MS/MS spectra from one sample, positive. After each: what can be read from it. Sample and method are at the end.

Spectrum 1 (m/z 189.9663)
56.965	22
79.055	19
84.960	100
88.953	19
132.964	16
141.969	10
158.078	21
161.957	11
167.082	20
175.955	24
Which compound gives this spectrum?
Reads as inorganic or metal-containing ion. Observed at 4.0 min.

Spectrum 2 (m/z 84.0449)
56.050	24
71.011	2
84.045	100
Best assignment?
The ion is C4H6NO+. This scan alone may not settle the call. Observed at 4.0 min.
Peaks:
- 56.050 C3H6N+ (CO lost)
- 84.045 precursor

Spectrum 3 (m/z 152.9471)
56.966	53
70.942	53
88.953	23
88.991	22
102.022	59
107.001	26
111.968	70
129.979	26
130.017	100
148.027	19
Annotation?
Unassigned. Observed at 4.0 min.

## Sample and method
Instrument: Q Exactive Plus
Setting: city: Oklahoma City
State: OK
Method: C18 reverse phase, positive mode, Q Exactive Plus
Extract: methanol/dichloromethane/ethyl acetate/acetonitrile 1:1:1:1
Material: backyard soil
Project: Universtiy of Oklahoma USA soils 2019
